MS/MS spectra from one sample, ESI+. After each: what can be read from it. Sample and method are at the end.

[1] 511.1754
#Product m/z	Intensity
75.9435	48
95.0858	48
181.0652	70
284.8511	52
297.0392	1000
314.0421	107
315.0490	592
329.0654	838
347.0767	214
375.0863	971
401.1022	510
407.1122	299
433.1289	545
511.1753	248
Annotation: C31H27O7+; most likely C31H26O7 as [M+H]+. No structure assigned. Confidence 0.80. Eluted at 5.2 min.

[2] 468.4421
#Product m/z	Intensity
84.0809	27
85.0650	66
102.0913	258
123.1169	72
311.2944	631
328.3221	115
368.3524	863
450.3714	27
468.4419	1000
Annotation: [M+H]+ of C29H57NO3; probably CCCCCCCCCCCCCCCCCC(=O)OCCN1C(C)(C)CC(O)CC1(C)C or a near isomer. Confidence 0.71. Eluted at 5.2 min.
Candidates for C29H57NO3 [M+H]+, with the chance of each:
- CCCCCCCCCCCCCCCCCC(=O)OCCN1C(C)(C)CC(O)CC1(C)C 0.71
- other 0.29

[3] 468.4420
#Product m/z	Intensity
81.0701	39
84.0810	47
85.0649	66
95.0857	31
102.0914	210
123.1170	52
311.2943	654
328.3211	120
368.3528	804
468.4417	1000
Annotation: [M+H]+ of C29H57NO3; probably CCCCCCCCCCCCCCCCCC(=O)OCCN1C(C)(C)CC(O)CC1(C)C or a near isomer. Confidence 0.71. Eluted at 5.3 min.
Candidates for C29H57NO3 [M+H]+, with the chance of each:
- CCCCCCCCCCCCCCCCCC(=O)OCCN1C(C)(C)CC(O)CC1(C)C 0.71
- other 0.29

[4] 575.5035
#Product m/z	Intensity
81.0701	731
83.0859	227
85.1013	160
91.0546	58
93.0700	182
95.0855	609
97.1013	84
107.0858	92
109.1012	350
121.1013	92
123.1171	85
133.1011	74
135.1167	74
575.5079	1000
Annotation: Assigned ions: 109.1012 C8H13+, 95.0855 C7H11+, 93.0700 C7H9+, 85.1013 C6H13+, 83.0859 C6H11+, 81.0701 C6H9+. C37H67O4+; most likely C37H68O5 as [M+H-H2O]+. No structure assigned. Class: Glycerolipids. Confidence 0.90. Eluted at 5.3 min.

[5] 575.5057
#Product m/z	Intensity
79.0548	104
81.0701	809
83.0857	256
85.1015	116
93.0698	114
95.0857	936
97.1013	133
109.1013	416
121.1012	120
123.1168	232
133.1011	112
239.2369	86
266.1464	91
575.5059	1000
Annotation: C37H67O4+; most likely C37H68O5 as [M+H-H2O]+. No structure assigned. Class: Glycerolipids. Confidence 0.90. Eluted at 5.4 min.

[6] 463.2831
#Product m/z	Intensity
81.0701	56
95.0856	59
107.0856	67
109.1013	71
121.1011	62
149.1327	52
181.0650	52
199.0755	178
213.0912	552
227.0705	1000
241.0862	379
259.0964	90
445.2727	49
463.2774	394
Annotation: Tentative formulas, best first: C23H44O7P+, score 0.45; C30H39O4+, score 0.34; C25H39N2O6+, score 0.15. Eluted at 5.4 min.

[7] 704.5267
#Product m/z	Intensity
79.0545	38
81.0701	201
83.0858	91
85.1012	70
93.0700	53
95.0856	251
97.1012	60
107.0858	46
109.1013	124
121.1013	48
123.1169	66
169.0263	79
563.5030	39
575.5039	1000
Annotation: Main product ions: 575.5039 C37H67O4+, 95.0856 C7H11+, 81.0701 C6H9+. Tentatively CCCCCC=CCC=CCCCCCCCC(=O)OC(COC(=O)CCCCCCCCCCCCCCC)COP(=O)(O)OC or a related isomer (C38H71O8P, [M+NH4]+). Confidence 0.55. Eluted at 5.4 min.
Candidates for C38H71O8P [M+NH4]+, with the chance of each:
- CCCCCC=CCC=CCCCCCCCC(=O)OC(COC(=O)CCCCCCCCCCCCCCC)COP(=O)(O)OC 0.55
- CCCCCC=CCC=CCCCCCCCC(=O)OCC(COP(=O)(O)OC)OC(=O)CCCCCCCCCCCCCCC (in silico) 0.04
- CCCCCC=CCCCCCCCC(=O)OCC(COP(=O)(O)OC)OC(=O)CCCCCCCC=CCCCCCCCCC 0.03
- other 0.38

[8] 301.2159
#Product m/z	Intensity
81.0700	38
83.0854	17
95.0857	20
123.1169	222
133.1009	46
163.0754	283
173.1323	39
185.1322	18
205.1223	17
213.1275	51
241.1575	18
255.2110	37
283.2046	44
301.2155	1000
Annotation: Tentatively Sugiol, CC(C)c1cc2c(cc1O)C1(C)CCCC(C)(C)C1CC2=O or a related isomer (C20H28O2, [M+H]+). Confidence 0.64. Eluted at 5.4 min.
Candidates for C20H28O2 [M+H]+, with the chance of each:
- Sugiol, CC(C)c1cc2c(cc1O)C1(C)CCCC(C)(C)C1CC2=O 0.16
- CC(C)c1cc2c(cc1O)C(=O)CC1C(C)(C)CCCC21C 0.05
- other 0.79

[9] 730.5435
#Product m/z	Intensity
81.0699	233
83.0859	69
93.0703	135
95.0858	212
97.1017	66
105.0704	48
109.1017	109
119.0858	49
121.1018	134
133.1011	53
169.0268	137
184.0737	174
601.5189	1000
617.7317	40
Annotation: C40H77NO8P+; most likely C40H76NO8P as [M+H]+. No structure assigned. Confidence 0.87. Eluted at 5.5 min.
Candidates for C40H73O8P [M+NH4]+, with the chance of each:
- CCC=CCC=CCC=CCCCCCCCC(=O)OC(COC(=O)CCCCCCCCCCCCCCCCC)COP(=O)(O)OC 0.19
- other 0.81

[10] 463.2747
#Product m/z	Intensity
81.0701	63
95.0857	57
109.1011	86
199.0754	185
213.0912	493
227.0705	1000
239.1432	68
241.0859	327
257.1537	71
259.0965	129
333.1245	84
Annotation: Tentative formulas, best first: C26H39O7+, score 0.28. Eluted at 5.5 min.

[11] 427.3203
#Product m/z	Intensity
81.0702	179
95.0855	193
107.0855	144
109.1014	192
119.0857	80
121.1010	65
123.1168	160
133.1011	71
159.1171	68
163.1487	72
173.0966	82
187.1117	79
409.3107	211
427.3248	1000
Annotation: C28H43O3+; most likely C28H42O3 as [M+H]+. No structure assigned. A better scan would help confirm this. Confidence 0.85. Eluted at 5.5 min.
Candidates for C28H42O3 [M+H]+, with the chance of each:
- CC1(C)CCCC2(C)C1CCC1(C)C3CCC4(C)CCC(C(=O)O)CC4C3=CC(=O)C12 0.25
- other 0.75

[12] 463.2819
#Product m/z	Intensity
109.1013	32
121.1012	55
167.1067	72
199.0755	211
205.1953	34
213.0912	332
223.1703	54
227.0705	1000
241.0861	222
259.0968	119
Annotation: Tentative formulas, best first: C23H44O7P+, score 0.25; C30H39O4+, score 0.09. Eluted at 5.6 min.

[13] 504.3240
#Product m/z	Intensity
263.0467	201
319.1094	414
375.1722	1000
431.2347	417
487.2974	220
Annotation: Fragments: 487.2974 C29H44O4P+, 431.2347 C25H36O4P+, 375.1722 C21H28O4P+, 319.1094 C17H20O4P+. [M+NH4]+ of C29H43O4P; best candidate, uncertain: CC(C)(C)c1cc2c(c(C(C)(C)C)c1)OP(=O)(O)Oc1c(cc(C(C)(C)C)cc1C(C)(C)C)C2. Confidence 0.63. Eluted at 5.6 min.
Candidates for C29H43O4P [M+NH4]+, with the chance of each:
- CC(C)(C)c1cc2c(c(C(C)(C)C)c1)OP(=O)(O)Oc1c(cc(C(C)(C)C)cc1C(C)(C)C)C2 0.63
- other 0.37

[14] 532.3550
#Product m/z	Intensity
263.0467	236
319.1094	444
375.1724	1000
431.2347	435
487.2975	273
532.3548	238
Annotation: C24H54NO9S+; most likely C24H50O9S as [M+NH4]+. No structure assigned. Class: Organic sulfuric acids and derivatives. A better scan would help confirm this. Confidence 0.84. Eluted at 5.6 min.
Candidates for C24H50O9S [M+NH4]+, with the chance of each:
- CCCCCCCCCCCCCCOCCOCCOCCOCCOCCOS(=O)(=O)O 0.46
- other 0.54

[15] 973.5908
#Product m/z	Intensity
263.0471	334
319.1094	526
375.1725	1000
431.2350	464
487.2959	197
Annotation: Best ion formula, uncertain: C58H87O8P2+. Confidence 0.83. Eluted at 5.6 min.
Candidates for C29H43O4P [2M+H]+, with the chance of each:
- CC(C)(C)c1cc2c(c(C(C)(C)C)c1)OP(=O)(O)Oc1c(cc(C(C)(C)C)cc1C(C)(C)C)C2 0.30
- other 0.70

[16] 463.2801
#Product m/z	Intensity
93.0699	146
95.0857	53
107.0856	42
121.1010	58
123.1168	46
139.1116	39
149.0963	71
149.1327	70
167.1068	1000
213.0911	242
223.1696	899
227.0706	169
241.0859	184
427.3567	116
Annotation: Likely siloxane background ion. A better scan would help confirm this. Confidence 0.93. Eluted at 5.6 min.

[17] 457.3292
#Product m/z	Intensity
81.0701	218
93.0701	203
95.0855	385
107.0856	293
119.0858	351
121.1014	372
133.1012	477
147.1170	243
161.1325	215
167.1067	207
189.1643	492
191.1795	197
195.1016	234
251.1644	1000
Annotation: Best ion formula, uncertain: C29H45O4+. A better scan would help confirm this. Confidence 0.56. Eluted at 5.7 min.

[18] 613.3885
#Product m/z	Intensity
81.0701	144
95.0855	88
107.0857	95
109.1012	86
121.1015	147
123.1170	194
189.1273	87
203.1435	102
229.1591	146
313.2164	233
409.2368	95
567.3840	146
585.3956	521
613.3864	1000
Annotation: Fragment formulas: 585.3956 C39H53O4+, 313.2164 C21H29O2+. Best ion formula, uncertain: C40H53O5+. Confidence 0.51. Eluted at 5.7 min.

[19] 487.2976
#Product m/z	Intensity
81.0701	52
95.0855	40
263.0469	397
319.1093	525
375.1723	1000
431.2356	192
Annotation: Peaks explained: 431.2356 C25H36O4P+, 375.1723 C21H28O4P+, 319.1093 C17H20O4P+, 95.0855 C7H11+, 81.0701 C6H9+. [M+H]+ of C29H43O4P; best candidate, uncertain: CC(C)(C)c1cc2c(c(C(C)(C)C)c1)OP(=O)(O)Oc1c(cc(C(C)(C)C)cc1C(C)(C)C)C2. Class: Organic phosphoric acids and derivatives. Confidence 0.54. Eluted at 5.7 min.
Candidates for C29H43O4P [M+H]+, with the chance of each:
- CC(C)(C)c1cc2c(c(C(C)(C)C)c1)OP(=O)(O)Oc1c(cc(C(C)(C)C)cc1C(C)(C)C)C2 0.54
- CC(C)(C)c1ccc2c(C(C)(C)C)c1Cc1c(C(C)(C)C)ccc(c1C(C)(C)C)OP(=O)(O)O2 0.04
- COP1(=O)Oc2c(cc(C(C)(C)C)cc2C(C)(C)C)-c2cc(C(C)(C)C)cc(C(C)(C)C)c2O1 0.04
- CC(C)(C)c1cc2c(c(C(C)(C)C)c1)Cc1c(cc(C(C)(C)C)cc1C(C)(C)C)OP(=O)(O)O2 0.04
- other 0.34

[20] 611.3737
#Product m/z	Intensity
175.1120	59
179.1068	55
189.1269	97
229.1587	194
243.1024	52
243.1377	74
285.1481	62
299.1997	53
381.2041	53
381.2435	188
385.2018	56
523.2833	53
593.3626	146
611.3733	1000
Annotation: Tentative formulas, best first: C40H51O5+, score 0.51; C33H56O8P+, score 0.33; C35H51N2O7+, score 0.08. The first would be C40H50O5 as [M+H]+. Precursor loses H2O to 593.3626. Eluted at 5.7 min.

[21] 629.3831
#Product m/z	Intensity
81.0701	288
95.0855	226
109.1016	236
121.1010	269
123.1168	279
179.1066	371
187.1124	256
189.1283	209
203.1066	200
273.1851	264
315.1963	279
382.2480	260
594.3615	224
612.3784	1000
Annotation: Tentative formulas, best first: C40H53O6+, score 0.16. Eluted at 5.7 min.

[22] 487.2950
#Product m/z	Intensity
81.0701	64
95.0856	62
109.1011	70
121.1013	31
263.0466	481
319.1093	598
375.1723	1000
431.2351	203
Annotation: C29H44O4P+; most likely C29H43O4P as [M+H]+. No structure assigned. Class: Organic phosphoric acids and derivatives. A better scan would help confirm this. Confidence 0.88. Eluted at 5.7 min.
Candidates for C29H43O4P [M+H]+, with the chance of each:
- CC(C)(C)c1cc2c(c(C(C)(C)C)c1)OP(=O)(O)Oc1c(cc(C(C)(C)C)cc1C(C)(C)C)C2 0.43
- CC(C)(C)c1ccc2c(C(C)(C)C)c1Cc1c(C(C)(C)C)ccc(c1C(C)(C)C)OP(=O)(O)O2 0.03
- COP1(=O)Oc2c(cc(C(C)(C)C)cc2C(C)(C)C)-c2cc(C(C)(C)C)cc(C(C)(C)C)c2O1 0.03
- CC(C)(C)c1cc2c(c(C(C)(C)C)c1)Cc1c(cc(C(C)(C)C)cc1C(C)(C)C)OP(=O)(O)O2 0.03
- other 0.48

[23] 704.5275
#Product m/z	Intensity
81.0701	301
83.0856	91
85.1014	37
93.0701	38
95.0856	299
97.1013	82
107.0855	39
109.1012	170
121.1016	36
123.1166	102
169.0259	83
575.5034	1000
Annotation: Fragment formulas: 575.5034 C37H67O4+, 123.1166 C9H15+, 109.1012 C8H13+, 95.0856 C7H11+, 83.0856 C6H11+, 81.0701 C6H9+. Tentatively CCCCCC=CCC=CCCCCCCCC(=O)OC(COC(=O)CCCCCCCCCCCCCCC)COP(=O)(O)OC or a related isomer (C38H71O8P, [M+NH4]+). Class: Glycerophospholipids. Confidence 0.55. Eluted at 5.7 min.
Candidates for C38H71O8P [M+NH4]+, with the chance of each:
- CCCCCC=CCC=CCCCCCCCC(=O)OC(COC(=O)CCCCCCCCCCCCCCC)COP(=O)(O)OC 0.55
- CCCCCC=CCC=CCCCCCCCC(=O)OCC(COP(=O)(O)OC)OC(=O)CCCCCCCCCCCCCCC (in silico) 0.04
- CCCCCC=CCCCCCCCC(=O)OCC(COP(=O)(O)OC)OC(=O)CCCCCCCC=CCCCCCCCCC 0.03
- other 0.38

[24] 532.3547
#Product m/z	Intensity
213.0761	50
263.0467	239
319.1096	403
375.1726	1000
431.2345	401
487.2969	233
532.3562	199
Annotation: Tentative formulas, best first: C31H51NO4P+, score 0.66. The first would be C31H50NO4P as [M+H]+. Precursor loses C2H7N to 487.2969. Eluted at 5.7 min.

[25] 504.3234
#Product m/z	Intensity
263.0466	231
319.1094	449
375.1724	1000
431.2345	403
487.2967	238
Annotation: [M+NH4]+ of C29H43O4P; best candidate, uncertain: CC(C)(C)c1cc2c(c(C(C)(C)C)c1)OP(=O)(O)Oc1c(cc(C(C)(C)C)cc1C(C)(C)C)C2. Confidence 0.63. Eluted at 5.7 min.
Candidates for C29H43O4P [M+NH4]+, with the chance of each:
- CC(C)(C)c1cc2c(c(C(C)(C)C)c1)OP(=O)(O)Oc1c(cc(C(C)(C)C)cc1C(C)(C)C)C2 0.63
- other 0.37

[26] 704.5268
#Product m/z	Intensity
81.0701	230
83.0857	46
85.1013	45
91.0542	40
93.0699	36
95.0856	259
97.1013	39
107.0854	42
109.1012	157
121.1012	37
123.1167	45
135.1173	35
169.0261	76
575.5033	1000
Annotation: Tentatively CCCCCC=CCC=CCCCCCCCC(=O)OC(COC(=O)CCCCCCCCCCCCCCC)COP(=O)(O)OC or a related isomer (C38H71O8P, [M+NH4]+). Class: Glycerophospholipids. Confidence 0.55. Eluted at 5.8 min.
Candidates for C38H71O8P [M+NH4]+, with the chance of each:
- CCCCCC=CCC=CCCCCCCCC(=O)OC(COC(=O)CCCCCCCCCCCCCCC)COP(=O)(O)OC 0.55
- CCCCCC=CCC=CCCCCCCCC(=O)OCC(COP(=O)(O)OC)OC(=O)CCCCCCCCCCCCCCC (in silico) 0.04
- CCCCCC=CCCCCCCCC(=O)OCC(COP(=O)(O)OC)OC(=O)CCCCCCCC=CCCCCCCCCC 0.03
- other 0.38

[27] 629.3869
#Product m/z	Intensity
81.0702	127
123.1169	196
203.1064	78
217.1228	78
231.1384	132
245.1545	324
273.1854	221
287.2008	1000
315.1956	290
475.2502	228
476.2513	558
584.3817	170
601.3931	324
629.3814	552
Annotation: Tentative formulas, best first: C40H53O6+, score 0.11. Precursor loses CO to 601.3931. Eluted at 5.8 min.

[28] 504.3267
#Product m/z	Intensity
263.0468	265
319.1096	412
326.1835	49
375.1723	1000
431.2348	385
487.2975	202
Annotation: Fragments: 431.2348 C25H36O4P+, 375.1723 C21H28O4P+, 319.1096 C17H20O4P+. [M+NH4]+ of C29H43O4P; best candidate, uncertain: CC(C)(C)c1cc2c(c(C(C)(C)C)c1)OP(=O)(O)Oc1c(cc(C(C)(C)C)cc1C(C)(C)C)C2. Confidence 0.63. Eluted at 5.8 min.
Candidates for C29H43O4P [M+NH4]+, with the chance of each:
- CC(C)(C)c1cc2c(c(C(C)(C)C)c1)OP(=O)(O)Oc1c(cc(C(C)(C)C)cc1C(C)(C)C)C2 0.63
- other 0.37

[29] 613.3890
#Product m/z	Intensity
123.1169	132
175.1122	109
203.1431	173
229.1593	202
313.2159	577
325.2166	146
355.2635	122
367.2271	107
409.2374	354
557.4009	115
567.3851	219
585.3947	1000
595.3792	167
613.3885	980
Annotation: Best ion formula, uncertain: C40H53O5+. Confidence 0.51. Eluted at 5.9 min.

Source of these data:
Listed for the study as a whole: Pseudomonas, Bacillus, Melon
Instrument: Q Exactive
Sample: material: soil; treatment: Bacillus FZB42
Title: bacterized plants
